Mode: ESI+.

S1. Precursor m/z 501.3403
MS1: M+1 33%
153.8380 1
261.1294 2
303.1382 1
319.1366 35 C12H24NaO8+ (C13H26 lost)
320.1376 3
443.3351 7 C23H48NaO6+ (C2H2O2 lost)
444.3364 1
449.0582 1
501.3379 100 precursor
Annotation: Ion formula probably C25H50NaO8+. (p = 0.57). RT 7.4 min. Collision energy 30.
Candidates for C25H50O8 [M+Na]+, with the chance of each: CCCCCCCCCCCCCOCCOCCOCCOCCOCCOCC(=O)O (0.48); other (0.52)

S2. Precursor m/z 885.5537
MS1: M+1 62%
473.1972 2
519.2405 3
533.2191 2
546.2253 2
547.2345 100 C33H31N4O4+
548.2377 21
575.2300 2
579.2612 18 C34H35N4O5+
580.2645 4
606.2486 30 C35H34N4O6+•
607.2551 78 C35H35N4O6+
608.2588 16
857.5589 6 C54H73N4O5+ (CO lost)
858.5625 3
Annotation: [M+H]+ of C55H72N4O6; a weak lead is Pheophytin-b, C=Cc1c(C)c2cc3nc(c4c5[nH]c(cc6nc(cc1[nH]2)C(C=O)=C6CC)c(C)c5C(=O)C4C(=O)OC)C(CCC(=O)OCC=C(C)CCCC(C)CCCC(C)CCCC(C)C)C3C or something close to it. Likely class: Tetrapyrroles and derivatives. (p = 0.65). RT 7.5 min. Collision energy 30.
Candidates for C55H72N4O6 [M+H]+, with the chance of each: Pheophytin-b, C=Cc1c(C)c2cc3nc(c4c5[nH]c(cc6nc(cc1[nH]2)C(C=O)=C6CC)c(C)c5C(=O)C4C(=O)OC)C(CCC(=O)OCC=C(C)CCCC(C)CCCC(C)CCCC(C)C)C3C (0.65); other (0.35)

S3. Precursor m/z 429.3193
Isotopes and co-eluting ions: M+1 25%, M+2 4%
57.0700 1 C4H9+
71.0858 1 C5H11+
73.0468 1
91.0573 1
114.0737 1
149.0451 1 C5H9O5+
163.1114 1 C11H15O+
164.0839 2
165.0911 6 C10H13O2+
167.0563 1
205.1226 1
359.0287 2
429.3191 100 precursor
Annotation: [M+Na]+ of C22H46O6; a weak lead is Laureth-5, CCCCCCCCCCCCOCCOCCOCCOCCOCCO or something close to it. Likely class: Organooxygen compounds. This ion alone may not settle the call. (p = 0.64). RT 7.4 min. Collision energy 30.

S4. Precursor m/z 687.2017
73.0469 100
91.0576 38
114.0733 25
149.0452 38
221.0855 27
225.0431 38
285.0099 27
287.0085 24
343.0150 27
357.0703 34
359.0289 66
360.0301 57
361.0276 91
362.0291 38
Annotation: Likely siloxane background ion. (p = 0.95) The spectrum may be mixed. RT 7.3 min. Collision energy 30.

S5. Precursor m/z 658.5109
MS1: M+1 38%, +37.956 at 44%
71.0859 1
73.0652 1
87.0441 7 C4H7O2+
89.0598 100 C4H9O2+
90.0632 2
130.0867 4
131.0705 2
133.0861 54 C6H13O3+
134.0897 1
177.1126 8 C8H17O4+
614.6769 1
Annotation: Likely formula C33H68O11 ([M+NH4]+, ion C33H72NO11+). Likely class: Organooxygen compounds. (p = 0.78). RT 7.5 min. Collision energy 30.
Candidates for C33H68O11 [M+NH4]+, with the chance of each: C13-Alcohol-10-ethoxylate, CCCCCCCCCCCCCOCCOCCOCCOCCOCCOCCOCCOCCOCCOCCO (0.23); CCCCCCCCCCCC(C)OCCOCCOCCOCCOCCOCCOCCOCCOCCOCCO (0.20); CC(C)CCCCCCCCCCOCCOCCOCCOCCOCCOCCOCCOCCOCCOCCO (0.05); other (0.52)

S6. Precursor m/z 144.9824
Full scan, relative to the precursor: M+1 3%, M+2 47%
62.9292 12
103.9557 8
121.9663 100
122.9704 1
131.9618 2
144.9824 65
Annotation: Likely inorganic or metal-containing ion. (p = 0.80). RT 7.5 min. Collision energy 30.

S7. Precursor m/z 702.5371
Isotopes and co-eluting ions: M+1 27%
87.0442 10 C4H7O2+
89.0598 100 C4H9O2+
90.0631 2
109.1019 2
117.0913 3
121.1010 2
130.0870 4
131.0709 4
133.0862 53 C6H13O3+
134.0901 2
177.1123 9 C8H17O4+
184.0733 3
525.3539 2
679.4587 2
Annotation: Ion formula probably C35H76NO12+. (p = 0.58). RT 7.5 min. Collision energy 30.
Candidates for C35H72O12 [M+NH4]+, with the chance of each: CCCCCCCCCCCCCOCCOCCOCCOCCOCCOCCOCCOCCOCCOCCOCCO (0.41); other (0.59)

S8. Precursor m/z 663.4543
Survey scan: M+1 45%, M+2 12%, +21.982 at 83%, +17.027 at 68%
383.1411 6 C22H24O4P+
439.2036 36 C26H32O4P+
440.2071 5
495.2660 100 C30H40O4P+ (C12H24 lost)
496.2695 18
551.3289 21 C34H48O4P+ (C8H16 lost)
552.3323 4
607.3917 2
Annotation: Likely Tris(2,4-di-tert-butylphenyl)phosphate, CC(C)(C)c1ccc(OP(=O)(Oc2ccc(C(C)(C)C)cc2C(C)(C)C)Oc2ccc(C(C)(C)C)cc2C(C)(C)C)c(C(C)(C)C)c1 (C42H63O4P, [M+H]+). Likely class: Organic phosphoric acids and derivatives. (p = 0.83). RT 7.4 min. Collision energy 30.
Candidates for C42H63O4P [M+H]+, with the chance of each: Tris(2,4-di-tert-butylphenyl)phosphate, CC(C)(C)c1ccc(OP(=O)(Oc2ccc(C(C)(C)C)cc2C(C)(C)C)Oc2ccc(C(C)(C)C)cc2C(C)(C)C)c(C(C)(C)C)c1 (0.83); other (0.17)

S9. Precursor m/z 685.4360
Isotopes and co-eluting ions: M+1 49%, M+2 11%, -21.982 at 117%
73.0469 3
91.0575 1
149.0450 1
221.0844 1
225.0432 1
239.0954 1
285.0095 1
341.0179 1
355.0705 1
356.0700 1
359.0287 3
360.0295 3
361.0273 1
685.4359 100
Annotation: Likely siloxane background ion. (p = 0.95). RT 7.4 min. Collision energy 30.

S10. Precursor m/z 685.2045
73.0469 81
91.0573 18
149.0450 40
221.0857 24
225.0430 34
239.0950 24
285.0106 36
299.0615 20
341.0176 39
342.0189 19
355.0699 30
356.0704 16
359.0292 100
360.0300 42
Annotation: Likely siloxane background ion. (p = 0.95) The spectrum may be mixed. RT 7.4 min. Collision energy 30.

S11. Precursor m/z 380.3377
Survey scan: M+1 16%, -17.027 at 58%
57.0699 45 C4H9+
69.0701 16 C5H9+
71.0855 34 C5H11+
85.1015 20 C6H13+
89.0598 100
95.0857 7 C7H11+
107.0702 9 C4H11O3+
133.0862 36
137.1335 6 C10H17+
161.9946 6
177.1122 8
195.1227 17 C8H19O5+ (C12H27N lost)
338.3620 6
Annotation: Likely 3,6,9,12-Tetraoxatetracosan-1-ol, CCCCCCCCCCCCOCCOCCOCCOCCO or a close isomer (C20H42O5, [M+NH4]+). Likely class: Organooxygen compounds. (p = 0.80). RT 7.4 min. Collision energy 30.
Candidates for C20H42O5 [M+NH4]+, with the chance of each: 3,6,9,12-Tetraoxatetracosan-1-ol, CCCCCCCCCCCCOCCOCCOCCOCCO (0.80); 2-[2-[2-[2-(5-methylundecoxy)ethoxy]ethoxy]ethoxy]ethanol, CCCCCCC(C)CCCCOCCOCCOCCOCCO (0.05); other (0.15)

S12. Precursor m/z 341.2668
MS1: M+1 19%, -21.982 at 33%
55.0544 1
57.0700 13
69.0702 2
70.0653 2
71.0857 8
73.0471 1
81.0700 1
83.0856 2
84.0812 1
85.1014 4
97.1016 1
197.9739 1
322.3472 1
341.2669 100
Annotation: Fragments with one fitting formula: 97.1016 C7H13+, 85.1014 C6H13+, 84.0812 C5H10N+, 83.0856 C6H11+, 81.0700 C6H9+, 71.0857 C5H11+, 70.0653 C4H8N+, 69.0702 C5H9+, 57.0700 C4H9+, 55.0544 C4H7+. No formula scored well. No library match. RT 7.3 min. Collision energy 30.

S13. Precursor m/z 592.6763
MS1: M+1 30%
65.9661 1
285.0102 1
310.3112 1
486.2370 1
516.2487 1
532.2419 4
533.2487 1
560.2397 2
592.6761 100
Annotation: Likely siloxane background ion. A better scan would help confirm this. (p = 0.93). RT 7.5 min. Collision energy 30.

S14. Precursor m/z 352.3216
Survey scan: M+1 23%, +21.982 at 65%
57.0699 25 C4H9+
67.0543 56 C5H7+
69.0700 30 C5H9+
71.0858 18 C5H11+
81.0699 99 C6H9+
83.0855 28 C6H11+
95.0856 100 C7H11+
97.1015 25 C7H13+
109.1013 62 C8H13+
121.1015 14 C9H13+
123.1169 39 C9H15+
135.1166 14 C10H15+
141.1281 16 C9H17O+
335.2932 30
Annotation: Tentatively the lipid FA 22:3 (C22H38O2, [M+NH4]+). (p = 0.50). RT 7.4 min. Collision energy 30.

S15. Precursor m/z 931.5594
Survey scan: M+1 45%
517.2245 47 C32H29N4O3+
535.2341 26
561.2141 31 C33H29N4O5+
565.2456 82 C33H33N4O5+
566.2522 76 C30H36N3O8+
579.2236 34 C33H31N4O6+
593.2395 71 C34H33N4O6+
594.2462 36
603.2263 27
620.2271 33 C35H32N4O7+•
621.2348 91 C35H33N4O7+
622.2407 35
635.2504 59 C36H35N4O7+
653.2612 100 C36H37N4O8+
Annotation: Ion formula probably C56H75N4O8+. (p = 0.54). RT 7.5 min. Collision energy 30.
Candidates for C56H74N4O8 [M+H]+, with the chance of each: C=CC1=C(C)C2=NC1=CC1=NC(=C(CC)C1=CO)C=C1N=C3C(=C1C)C(=O)OC(OC)(C(=O)OC)C3=C1NC(=C2)C(C)C1CCC(=O)OCC=C(C)CCCC(C)CCCC(C)CCCC(C)C (0.16); C=CC1=C(C)C2=NC1=CC1=NC(=C(CC)C1=CO)C=C1N=C(C(C(=O)OC)=C1C)C(C(=O)C(=O)OC)=C1NC(=C2)C(C)C1CCC(=O)OCC=C(C)CCCC(C)CCCC(C)CCCC(C)C (0.13); other (0.71)

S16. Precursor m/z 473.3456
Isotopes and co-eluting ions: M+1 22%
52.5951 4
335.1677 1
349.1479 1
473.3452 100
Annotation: Ion formula C24H50NaO7+; adduct and structure open. This ion alone may not settle the call. RT 7.3 min. Collision energy 30.

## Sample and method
MS platform: Thermo Orbitrap Exploris 120
Strain: isolate B61
Method: positive ion mode
Group: psychrophile
Material: sterilized milk culture
Treatment: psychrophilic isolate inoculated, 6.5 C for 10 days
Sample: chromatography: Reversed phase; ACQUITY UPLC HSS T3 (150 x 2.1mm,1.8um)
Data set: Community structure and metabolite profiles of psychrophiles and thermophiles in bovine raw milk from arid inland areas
